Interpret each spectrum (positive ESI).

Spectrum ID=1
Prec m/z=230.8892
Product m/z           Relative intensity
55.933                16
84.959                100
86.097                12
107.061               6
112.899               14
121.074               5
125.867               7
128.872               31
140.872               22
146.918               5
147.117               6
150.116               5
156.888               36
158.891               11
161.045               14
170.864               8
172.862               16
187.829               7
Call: Reads as inorganic or metal-containing ion. RT 927 s.

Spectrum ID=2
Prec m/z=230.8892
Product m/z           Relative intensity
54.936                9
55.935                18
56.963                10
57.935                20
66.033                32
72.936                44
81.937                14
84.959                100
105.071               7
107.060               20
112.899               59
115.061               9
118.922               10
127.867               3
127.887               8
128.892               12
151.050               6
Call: Reads as inorganic or metal-containing ion. RT 927 s.

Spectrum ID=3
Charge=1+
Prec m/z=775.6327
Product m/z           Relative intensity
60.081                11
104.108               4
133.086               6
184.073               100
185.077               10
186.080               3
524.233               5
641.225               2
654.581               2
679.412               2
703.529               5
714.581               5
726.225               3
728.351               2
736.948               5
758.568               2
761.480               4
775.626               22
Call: Tentatively the lipid SM 38:1;O3 (C43H87N2O7P, [M+H]+). RT 927 s.
Fragment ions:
  m/z 60.081 C3H10N+
  m/z 184.073 C5H15NO4P+
  m/z 714.581 C41H81NO6P+
  m/z 775.626 precursor

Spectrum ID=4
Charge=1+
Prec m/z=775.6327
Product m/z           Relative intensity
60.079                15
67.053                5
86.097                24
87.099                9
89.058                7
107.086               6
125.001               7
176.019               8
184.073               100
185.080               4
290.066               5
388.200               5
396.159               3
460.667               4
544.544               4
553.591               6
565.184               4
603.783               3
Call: Probably SM 38:1;O3, C43H88N2O7P, as [M]+. RT 927 s.
Fragment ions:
  m/z 67.053 C5H7+
  m/z 86.097 C5H12N+
  m/z 107.086 C8H11+
  m/z 125.001 C2H6O4P+
  m/z 184.073 C5H15NO4P+
  m/z 544.544 C37H70NO+
  m/z 553.591 C37H77O2+

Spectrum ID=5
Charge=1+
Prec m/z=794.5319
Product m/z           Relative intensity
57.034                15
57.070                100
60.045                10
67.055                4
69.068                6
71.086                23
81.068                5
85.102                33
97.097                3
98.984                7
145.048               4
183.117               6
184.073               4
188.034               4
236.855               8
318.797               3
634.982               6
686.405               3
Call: By mass alone: 85.102 C6H13+, 71.086 C5H11+, 60.045 C2H6NO+, 57.070 C4H9+, 57.034 C3H5O+. RT 927 s.

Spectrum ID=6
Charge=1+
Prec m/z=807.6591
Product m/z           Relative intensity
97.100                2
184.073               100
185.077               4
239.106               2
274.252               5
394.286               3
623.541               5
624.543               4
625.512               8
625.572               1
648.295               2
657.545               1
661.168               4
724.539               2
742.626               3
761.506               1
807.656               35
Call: Probably PC 36:0, C44H88NO8P, as [M+NH4]+. RT 928 s.
Fragment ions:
  m/z 184.073 C5H15NO4P+
  m/z 274.252 C19H32N+
  m/z 807.656 precursor

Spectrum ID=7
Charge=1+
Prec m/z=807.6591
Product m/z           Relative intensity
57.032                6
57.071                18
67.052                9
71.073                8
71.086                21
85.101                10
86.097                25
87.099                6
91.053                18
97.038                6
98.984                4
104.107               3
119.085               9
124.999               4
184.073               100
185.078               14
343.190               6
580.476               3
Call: C44H92N2O8P+; most likely C44H88NO8P as [M+NH4]+. No structure assigned. RT 928 s.
Fragment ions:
  m/z 57.071 C4H9+
  m/z 71.086 C5H11+
  m/z 85.101 C6H13+
  m/z 86.097 C5H12N+
  m/z 119.085 C9H11+
  m/z 124.999 C2H6O4P+
  m/z 184.073 C5H15NO4P+
  m/z 343.190 C21H27O4+

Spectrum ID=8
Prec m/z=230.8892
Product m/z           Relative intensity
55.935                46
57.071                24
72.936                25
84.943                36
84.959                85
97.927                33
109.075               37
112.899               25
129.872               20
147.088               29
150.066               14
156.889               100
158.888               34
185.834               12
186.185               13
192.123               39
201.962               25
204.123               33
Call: Reads as inorganic or metal-containing ion. RT 929 s.

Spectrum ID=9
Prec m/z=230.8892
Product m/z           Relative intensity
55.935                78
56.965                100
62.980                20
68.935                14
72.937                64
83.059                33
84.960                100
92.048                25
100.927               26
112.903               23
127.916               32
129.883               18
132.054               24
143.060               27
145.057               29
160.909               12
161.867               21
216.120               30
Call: Reads as inorganic or metal-containing ion. RT 929 s.

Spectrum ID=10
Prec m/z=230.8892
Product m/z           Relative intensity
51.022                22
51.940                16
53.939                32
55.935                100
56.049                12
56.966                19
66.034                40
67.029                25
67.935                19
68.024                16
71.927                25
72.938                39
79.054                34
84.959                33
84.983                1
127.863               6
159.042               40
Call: Best ion formula, uncertain: C4HBrNaO5+. A better scan would help confirm this. Some main peaks are unassigned, so the spectrum may be mixed. RT 929 s.

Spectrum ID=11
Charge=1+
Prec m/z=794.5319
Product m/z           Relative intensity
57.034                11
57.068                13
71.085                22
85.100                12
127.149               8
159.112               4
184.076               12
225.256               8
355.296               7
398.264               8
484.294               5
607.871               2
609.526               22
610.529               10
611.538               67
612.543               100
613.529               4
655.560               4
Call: Best ion formula, uncertain: C44H77NO9P+. RT 929 s.
Fragment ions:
  m/z 57.034 C3H5O+
  m/z 71.085 C5H11+
  m/z 184.076 C12H10NO+
  m/z 225.256 C16H33+
  m/z 609.526 C41H69O3+
  m/z 611.538 C41H71O3+

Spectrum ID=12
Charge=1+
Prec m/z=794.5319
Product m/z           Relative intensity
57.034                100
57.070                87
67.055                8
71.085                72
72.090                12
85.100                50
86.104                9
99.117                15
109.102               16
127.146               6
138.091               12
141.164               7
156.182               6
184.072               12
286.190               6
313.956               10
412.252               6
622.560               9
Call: By mass alone: 141.164 C10H21+, 138.091 C8H12NO+, 109.102 C8H13+, 99.117 C7H15+, 85.100 C6H13+, 71.085 C5H11+, 67.055 C5H7+, 57.070 C4H9+, 57.034 C3H5O+. RT 929 s.

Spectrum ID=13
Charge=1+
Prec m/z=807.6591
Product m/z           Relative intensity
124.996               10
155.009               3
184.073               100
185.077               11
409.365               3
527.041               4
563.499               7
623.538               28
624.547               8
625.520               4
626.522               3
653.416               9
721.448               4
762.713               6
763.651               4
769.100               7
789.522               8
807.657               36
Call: Probably PC 36:0, C44H88NO8P, as [M+NH4]+. RT 930 s.
Fragment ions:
  m/z 184.073 C5H15NO4P+
  m/z 623.538 C35H76O6P+
  m/z 625.520 C34H74O7P+
  m/z 807.657 precursor

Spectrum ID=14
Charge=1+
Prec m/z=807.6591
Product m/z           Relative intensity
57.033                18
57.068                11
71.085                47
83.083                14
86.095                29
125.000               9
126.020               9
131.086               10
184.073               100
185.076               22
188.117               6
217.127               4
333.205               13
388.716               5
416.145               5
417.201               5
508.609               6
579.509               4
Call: Best ion formula, uncertain: C44H92N2O8P+. Class: Glycerophospholipids. RT 930 s.
Fragment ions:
  m/z 57.033 C3H5O+
  m/z 71.085 C5H11+
  m/z 125.000 C2H6O4P+
  m/z 131.086 C10H11+
  m/z 184.073 C5H15NO4P+
  m/z 333.205 C20H29O4+
  m/z 579.509 C33H72O5P+

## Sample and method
Source: Tunicata
Mass spectrometer: 6545 Q-TOF LC/MS
Study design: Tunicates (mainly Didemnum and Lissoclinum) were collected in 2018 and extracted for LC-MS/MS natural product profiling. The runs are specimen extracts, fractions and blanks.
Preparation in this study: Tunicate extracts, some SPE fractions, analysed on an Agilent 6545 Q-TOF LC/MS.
Material: tunicate
Method: Agilent 6545 Q-TOF LC/MS
Data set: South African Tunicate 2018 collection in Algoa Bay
